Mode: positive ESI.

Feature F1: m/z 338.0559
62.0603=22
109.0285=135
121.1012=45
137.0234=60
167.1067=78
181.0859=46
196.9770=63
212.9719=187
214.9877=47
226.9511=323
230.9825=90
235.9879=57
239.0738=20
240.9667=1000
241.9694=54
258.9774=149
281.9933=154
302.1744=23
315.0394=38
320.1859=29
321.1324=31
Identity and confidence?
Likely inorganic or metal-containing ion. Confidence 0.80. Elutes at 4.6 min.

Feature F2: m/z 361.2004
81.0699=124 "C6H9+"
95.0491=305 "C6H7O+"
95.0855=194 "C7H11+"
107.0855=117 "C8H11+"
109.0284=215 "C6H5O2+"
119.0856=161 "C9H11+"
121.1012=157 "C9H13+"
123.0440=803 "C7H7O2+"
134.0964=229
141.0546=207 "C7H9O3+"
145.1011=226 "C11H13+"
147.1169=209 "C11H15+"
163.0727=1000
165.0884=202
175.1482=154 "C13H19+ loss of C8H10O5"
177.0884=505
178.0922=196
185.1324=122 "C14H17+ loss of C7H12O5"
187.1481=124 "C14H19+ loss of C7H10O5"
201.0910=226 "C13H13O2+ loss of C8H16O3"
201.1274=143 "C14H17O+ loss of C7H12O4"
203.1431=391 "C14H19O+ loss of C7H10O4"
207.0992=126
208.1025=112
215.1429=135 "C15H19O+ loss of C6H10O4"
221.1170=150 "C13H17O3+ loss of C8H12O2"
221.1528=164 "C14H21O2+ loss of C7H8O3"
279.1742=190 "C20H23O+ loss of CH6O4"
297.1846=349 "C20H25O2+ loss of CH2O2 + H2O"
307.1692=198 "C21H23O2+ loss of 3 H2O"
315.1949=247 "C20H27O3+ loss of CH2O2"
325.1796=476 "C21H25O3+ loss of 2 H2O"
329.0989=148
331.1147=156
343.1900=682 "C21H27O4+ loss of H2O"
361.1990=407 "C21H29O5+ (precursor)"
Which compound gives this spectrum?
Likely formula C21H28O5 ([M+H]+, ion C21H29O5+). Confidence 0.74. Elutes at 4.6 min.

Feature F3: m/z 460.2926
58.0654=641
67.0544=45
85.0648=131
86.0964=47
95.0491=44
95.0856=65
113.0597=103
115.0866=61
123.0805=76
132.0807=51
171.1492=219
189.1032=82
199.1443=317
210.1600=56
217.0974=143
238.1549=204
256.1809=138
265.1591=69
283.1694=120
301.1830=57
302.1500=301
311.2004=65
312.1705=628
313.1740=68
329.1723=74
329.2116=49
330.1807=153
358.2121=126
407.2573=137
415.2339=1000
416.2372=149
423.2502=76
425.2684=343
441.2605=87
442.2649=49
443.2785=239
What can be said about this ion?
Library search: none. No confident formula. Mass differences fit C2H7N to 415.2339. Small ions: 171.1492 C9H19N2O+, 132.0807 C9H10N+, 123.0805 C8H11O+, 115.0866 C5H11N2O+, 113.0597 C6H9O2+, 95.0856 C7H11+, 85.0648 C5H9O+, 58.0654 C3H8N+. Elutes at 4.6 min.

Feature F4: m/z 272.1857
62.0603=303 "C2H8NO+"
67.0544=34
69.0699=63 "C5H9+"
72.0444=50 "C3H6NO+"
81.0699=74 "C6H9+ loss of C8H17NO4"
83.0855=56 "C6H11+ loss of C8H15NO4"
91.0542=30
93.0699=36
95.0855=51 "C7H11+ loss of C7H15NO4"
105.0699=41 "C8H9+ loss of C6H17NO4"
107.0855=41 "C8H11+ loss of C6H15NO4"
109.0647=42 "C7H9O+ loss of C7H17NO3"
109.1012=35
119.0855=39
121.1011=31
133.1012=165 "C10H13+ loss of C4H13NO4"
137.0598=36
138.0549=35
147.1169=145 "C11H15+ loss of C3H11NO4"
149.1325=33
150.0913=56
151.1118=103 "C10H15O+ loss of C4H11NO3"
157.0973=32
165.1273=77 "C11H17O+ loss of C3H9NO3"
175.1117=59 "C12H15O+ loss of C2H11NO3"
180.1020=44
193.1225=305 "C12H17O2+ loss of C2H9NO2"
198.1124=46 "C10H16NO3+ loss of C4H10O"
208.1696=96 "C13H22NO+ loss of CH2O2 + H2O"
218.1540=49 "C14H20NO+ loss of 3 H2O"
226.1809=42 "C13H24NO2+ loss of CH2O2"
236.1645=1000 "C14H22NO2+ loss of 2 H2O"
237.1674=93
254.1751=798 "C14H24NO3+ loss of H2O"
255.1781=77
272.1859=142 "C14H26NO4+ (precursor)"
Annotation?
Tentatively the lipid NAE 12:2;O2 (C14H25NO4, [M+H]+). Confidence 0.52. Elutes at 4.6 min.

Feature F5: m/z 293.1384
55.0546=177 "C4H7+"
67.0544=147 "C5H7+"
79.0542=151 "C6H7+"
81.0699=382 "C6H9+"
83.0855=95 "C6H11+"
93.0700=81 "C7H9+"
95.0855=164 "C7H11+ loss of C9H10O5"
97.1012=305 "C7H13+ loss of C9H8O5"
107.0855=281 "C8H11+ loss of C8H10O5"
109.1012=110 "C8H13+ loss of C8H8O5"
119.0856=89 "C9H11+ loss of C7H10O5"
121.1013=73 "C9H13+ loss of C7H8O5"
123.0441=500 "C7H7O2+ loss of C9H14O3"
123.0802=67 "C8H11O+ loss of C8H10O4"
125.0961=487 "C8H13O+ loss of C8H8O4"
133.1012=68 "C10H13+ loss of C6H8O5"
145.1012=67 "C11H13+ loss of C5H8O5"
147.1169=66 "C11H15+ loss of C5H6O5"
151.0390=79 "C8H7O3+ loss of C8H14O2"
167.0338=91 "C8H7O4+ loss of C8H14O"
169.0497=403 "C8H9O4+ loss of C8H12O"
177.0546=110 "C10H9O3+ loss of C6H12O2"
179.0340=67 "C9H7O4+ loss of C7H14O"
181.0496=142 "C9H9O4+ loss of C7H12O"
193.0498=154 "C10H9O4+ loss of C6H12O"
195.0289=68 "C9H7O5+ loss of C7H14"
201.0912=76 "C13H13O2+ loss of C3H8O3"
205.0496=154 "C11H9O4+ loss of C5H12O"
229.0862=197 "C14H13O3+ loss of C2H8O2"
247.1329=66 "C15H19O3+ loss of CH2O2"
257.0809=1000
258.0842=87
275.0916=363
275.1276=167 "C16H19O4+ loss of H2O"
275.2007=246
293.1381=134 "C16H21O5+ (precursor)"
Identity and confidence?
Composition C16H21O5+; not identified further. Confidence 1.00. Elutes at 4.6 min.

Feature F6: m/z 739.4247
57.0338=60 "C3H5O+"
67.0544=36
69.0336=60 "C4H5O+"
71.0492=430 "C4H7O+"
75.0441=58 "C3H7O2+"
81.0699=39
83.0491=54 "C5H7O+"
85.0284=1000 "C4H5O2+"
85.0648=89 "C5H9O+"
97.0284=40
107.0856=41 "C8H11+"
109.1012=78 "C8H13+"
111.0440=57 "C6H7O2+"
113.0597=83 "C6H9O2+"
121.1012=68 "C9H13+"
127.0390=72 "C6H7O3+"
129.0546=457 "C6H9O3+"
133.1011=57 "C10H13+"
145.0495=53 "C6H9O4+"
145.1011=51 "C11H13+"
147.0652=164 "C6H11O4+"
147.1168=84 "C11H15+"
157.1012=176 "C12H13+"
159.1169=72 "C12H15+"
163.0602=43 "C6H11O5+"
171.1168=38
253.1951=694 "C19H25+"
254.1986=94
271.2057=242 "C19H27O+"
395.2939=72 "C27H39O2+"
413.3048=60 "C27H41O3+"
579.3167=97 "C31H47O10+ loss of C8H16O3"
663.3727=52 "C36H55O11+ loss of C3H8O2"
721.4147=197 "C39H61O12+ loss of H2O"
722.4178=59
739.4266=51 "C39H63O13+ (precursor)"
What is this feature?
Tentatively CC1OC(OC2C(OC3CCC4(C)C(=CCC5C4CCC4(C)C5CC5OC6(CCC(CO)CO6)C(C)C54)C3)OC(CO)C(O)C2O)C(O)C(O)C1O or a related isomer (C39H62O13, [M+H]+). Class: Steroids and steroid derivatives. Confidence 0.52. Elutes at 4.6 min.

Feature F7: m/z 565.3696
86.0964=9
109.0284=7
335.1968=15
363.2511=9
369.1947=35
379.2448=7
387.2039=16
410.2217=10
469.0107=10
525.0703=23
529.3494=32
546.3461=8
547.3618=335 "C30H52NaO7+ loss of H2O"
548.3649=62
565.3715=1000 "C30H54NaO8+ (precursor)"
Best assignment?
Best ion formula, uncertain: C30H54NaO8+. Confidence 0.66. Elutes at 4.6 min.

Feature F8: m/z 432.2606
58.0654=846 "C3H8N+"
86.0964=77 "C5H12N+"
99.0442=67 "C5H7O2+"
109.1013=59 "C8H13+"
115.0867=116 "C5H11N2O+"
119.0857=60 "C9H11+"
132.0809=75 "C9H10N+"
155.0703=88 "C8H11O3+"
171.1492=264 "C9H19N2O+"
189.1023=135 "C11H13N2O+"
199.1443=366 "C10H19N2O2+"
210.1608=72 "C11H20N3O+"
217.0976=200 "C12H13N2O2+"
238.1552=237 "C12H20N3O2+ loss of C10H14N2O2"
256.1809=208 "C16H22N3+ loss of C6H12N2O4"
271.2059=75 "C19H27O+ loss of C3H7N5O3"
302.1500=334 "C16H20N3O3+ loss of C6H14N2O"
312.1706=892 "C18H22N3O2+ loss of C4H12N2O2"
313.1748=113
314.0489=83
330.1815=163 "C18H24N3O3+ loss of C4H10N2O"
335.0086=188
336.0044=73
347.0809=98
358.0381=457
358.2121=125 "C20H28N3O3+ loss of C2H6N2O"
369.0536=238
376.0490=309
387.0641=97
391.0712=221
392.0670=317
397.1622=139
415.0594=407
415.1736=357
415.2344=1000 "C22H31N4O4+ loss of NH3"
416.2370=159
Which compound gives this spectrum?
Tentatively Tentoxin, CC(C)CC1NC(=O)C(C)N(C)C(=O)CNC(=O)C(=Cc2ccccc2)N(C)C1=O or a related isomer (C22H30N4O4, [M+NH4]+). Class: Carboxylic acids and derivatives. Confidence 0.64. Elutes at 4.6 min.
Ranked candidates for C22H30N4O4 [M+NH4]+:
Tentoxin, CC(C)CC1NC(=O)C(C)N(C)C(=O)CNC(=O)C(=Cc2ccccc2)N(C)C1=O (0.64)
something else (0.36)

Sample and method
Sample origin: Alternaria
Acquired on: Q Exactive
This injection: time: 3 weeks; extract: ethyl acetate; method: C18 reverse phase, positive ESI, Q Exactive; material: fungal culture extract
Project: Chemical and Genetic Fungal Diversity
MassIVE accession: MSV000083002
